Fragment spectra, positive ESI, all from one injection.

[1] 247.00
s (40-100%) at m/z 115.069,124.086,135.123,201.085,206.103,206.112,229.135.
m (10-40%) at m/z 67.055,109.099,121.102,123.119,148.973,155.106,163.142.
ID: Reads as inorganic or metal-containing ion. This scan alone may not settle the call. Confidence 0.78. RT = 16.8 min

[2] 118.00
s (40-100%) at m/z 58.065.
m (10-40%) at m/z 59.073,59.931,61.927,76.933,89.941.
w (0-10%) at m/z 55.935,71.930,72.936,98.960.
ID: Reads as inorganic or metal-containing ion. This scan alone may not settle the call. Confidence 0.78. RT = 17.3 min

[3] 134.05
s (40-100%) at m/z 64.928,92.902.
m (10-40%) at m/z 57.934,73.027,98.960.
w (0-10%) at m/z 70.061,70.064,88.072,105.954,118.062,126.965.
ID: Reads as inorganic or metal-containing ion. Confidence 0.80. RT = 17.6 min

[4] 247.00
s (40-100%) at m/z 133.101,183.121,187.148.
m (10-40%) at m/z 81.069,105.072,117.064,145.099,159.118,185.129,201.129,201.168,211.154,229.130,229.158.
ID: Reads as inorganic or metal-containing ion. This scan alone may not settle the call. Confidence 0.78. RT = 17.3 min

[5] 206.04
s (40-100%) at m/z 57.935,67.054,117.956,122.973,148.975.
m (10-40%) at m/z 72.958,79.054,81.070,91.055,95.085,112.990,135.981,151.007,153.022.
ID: No annotation. RT = 16.8 min

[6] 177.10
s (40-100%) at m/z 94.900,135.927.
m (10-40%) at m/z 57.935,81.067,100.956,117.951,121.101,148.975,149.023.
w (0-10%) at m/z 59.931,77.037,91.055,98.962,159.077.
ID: No annotation. RT = 16.8 min

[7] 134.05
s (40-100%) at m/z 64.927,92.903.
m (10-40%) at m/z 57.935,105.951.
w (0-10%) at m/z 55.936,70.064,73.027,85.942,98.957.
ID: Reads as inorganic or metal-containing ion. Confidence 0.80. RT = 17.2 min

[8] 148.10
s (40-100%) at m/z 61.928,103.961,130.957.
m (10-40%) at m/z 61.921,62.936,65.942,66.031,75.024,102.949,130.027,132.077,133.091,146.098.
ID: Reads as inorganic or metal-containing ion. Confidence 0.80. RT = 16.8 min

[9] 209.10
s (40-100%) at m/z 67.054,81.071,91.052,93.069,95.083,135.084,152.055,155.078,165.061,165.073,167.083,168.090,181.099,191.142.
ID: Reads as inorganic or metal-containing ion. This scan alone may not settle the call. Confidence 0.78. RT = 17.3 min

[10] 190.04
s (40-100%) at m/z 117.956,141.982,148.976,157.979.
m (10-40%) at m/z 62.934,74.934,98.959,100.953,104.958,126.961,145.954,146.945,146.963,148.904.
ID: Reads as inorganic or metal-containing ion. This scan alone may not settle the call. Confidence 0.78. RT = 17.2 min

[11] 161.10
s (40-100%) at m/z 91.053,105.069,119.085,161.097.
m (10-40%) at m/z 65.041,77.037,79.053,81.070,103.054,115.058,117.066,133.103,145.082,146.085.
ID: No confident match or formula. RT = 17.3 min

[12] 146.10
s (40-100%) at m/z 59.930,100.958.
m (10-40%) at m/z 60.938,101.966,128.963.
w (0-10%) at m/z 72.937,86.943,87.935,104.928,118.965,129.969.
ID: Reads as inorganic or metal-containing ion. Confidence 0.80. RT = 17.7 min

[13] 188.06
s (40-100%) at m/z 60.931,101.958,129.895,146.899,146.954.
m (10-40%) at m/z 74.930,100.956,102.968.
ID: Reads as inorganic or metal-containing ion. Confidence 0.80. RT = 17.0 min

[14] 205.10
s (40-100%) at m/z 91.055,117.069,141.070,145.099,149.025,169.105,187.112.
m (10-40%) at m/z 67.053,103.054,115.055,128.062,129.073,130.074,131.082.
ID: No confident match or formula. The spectrum may be mixed. RT = 17.3 min

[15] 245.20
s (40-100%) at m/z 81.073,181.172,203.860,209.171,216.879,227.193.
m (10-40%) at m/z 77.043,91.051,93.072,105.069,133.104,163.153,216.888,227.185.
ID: Reads as inorganic or metal-containing ion. This scan alone may not settle the call. Confidence 0.78. RT = 17.8 min

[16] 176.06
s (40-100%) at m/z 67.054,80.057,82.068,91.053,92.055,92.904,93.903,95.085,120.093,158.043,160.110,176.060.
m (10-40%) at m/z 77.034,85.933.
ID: Reads as inorganic or metal-containing ion. This scan alone may not settle the call. Confidence 0.78. RT = 17.3 min

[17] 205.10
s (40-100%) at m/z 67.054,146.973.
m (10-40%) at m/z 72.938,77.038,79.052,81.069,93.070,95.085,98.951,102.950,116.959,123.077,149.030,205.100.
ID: Unassigned. RT = 16.8 min

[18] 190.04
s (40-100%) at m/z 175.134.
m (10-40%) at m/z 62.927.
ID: Reads as inorganic or metal-containing ion. This scan alone may not settle the call. Confidence 0.78. RT = 17.0 min

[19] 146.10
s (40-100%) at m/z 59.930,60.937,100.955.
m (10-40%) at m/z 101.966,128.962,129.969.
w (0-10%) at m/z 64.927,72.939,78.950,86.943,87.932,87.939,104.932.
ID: Reads as inorganic or metal-containing ion. Confidence 0.80. RT = 17.1 min

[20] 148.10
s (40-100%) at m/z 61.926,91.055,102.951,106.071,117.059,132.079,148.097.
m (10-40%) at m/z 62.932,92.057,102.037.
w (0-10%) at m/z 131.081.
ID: Reads as inorganic or metal-containing ion. This scan alone may not settle the call. Confidence 0.78. RT = 17.3 min

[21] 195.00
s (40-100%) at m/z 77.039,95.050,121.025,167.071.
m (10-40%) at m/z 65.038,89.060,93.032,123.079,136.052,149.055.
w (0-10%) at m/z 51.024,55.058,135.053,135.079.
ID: Unknown. RT = 16.9 min

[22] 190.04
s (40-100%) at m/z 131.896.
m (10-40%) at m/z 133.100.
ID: Reads as inorganic or metal-containing ion. This scan alone may not settle the call. Confidence 0.78. RT = 16.9 min

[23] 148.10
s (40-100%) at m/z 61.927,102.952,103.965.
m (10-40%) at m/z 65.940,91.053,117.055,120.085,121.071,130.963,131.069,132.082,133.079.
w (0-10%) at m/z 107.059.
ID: Reads as inorganic or metal-containing ion. Confidence 0.80. RT = 17.6 min

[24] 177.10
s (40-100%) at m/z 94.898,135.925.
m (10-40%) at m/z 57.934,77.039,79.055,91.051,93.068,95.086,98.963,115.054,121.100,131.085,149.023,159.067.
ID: No annotation. RT = 17.3 min

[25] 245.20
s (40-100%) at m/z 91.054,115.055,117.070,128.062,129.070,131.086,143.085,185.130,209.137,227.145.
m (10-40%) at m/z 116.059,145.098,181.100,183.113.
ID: Reads as inorganic or metal-containing ion. This scan alone may not settle the call. Confidence 0.78. RT = 17.3 min

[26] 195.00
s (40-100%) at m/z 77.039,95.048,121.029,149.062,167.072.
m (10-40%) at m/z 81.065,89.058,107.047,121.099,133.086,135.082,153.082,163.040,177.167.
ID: Unassigned. RT = 17.4 min

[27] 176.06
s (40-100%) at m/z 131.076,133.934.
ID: Reads as inorganic or metal-containing ion. This scan alone may not settle the call. Confidence 0.78. RT = 17.6 min

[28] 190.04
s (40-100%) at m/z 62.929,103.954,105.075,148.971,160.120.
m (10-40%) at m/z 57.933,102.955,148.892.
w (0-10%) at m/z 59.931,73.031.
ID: Reads as inorganic or metal-containing ion. This scan alone may not settle the call. Confidence 0.78. RT = 17.8 min

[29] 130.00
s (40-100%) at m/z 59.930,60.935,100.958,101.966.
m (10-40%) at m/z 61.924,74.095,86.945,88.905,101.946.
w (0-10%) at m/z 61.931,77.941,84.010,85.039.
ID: Reads as inorganic or metal-containing ion. Confidence 0.80. RT = 17.2 min

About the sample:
Sample origin: Mus musculus
Acquired on: ABI Sciex 5600 TripleTOF
Study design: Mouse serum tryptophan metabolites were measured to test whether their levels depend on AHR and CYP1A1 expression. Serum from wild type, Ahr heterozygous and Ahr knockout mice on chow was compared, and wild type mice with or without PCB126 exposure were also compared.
Treatment: untreated control
Genotype: wild type
Material: serum
This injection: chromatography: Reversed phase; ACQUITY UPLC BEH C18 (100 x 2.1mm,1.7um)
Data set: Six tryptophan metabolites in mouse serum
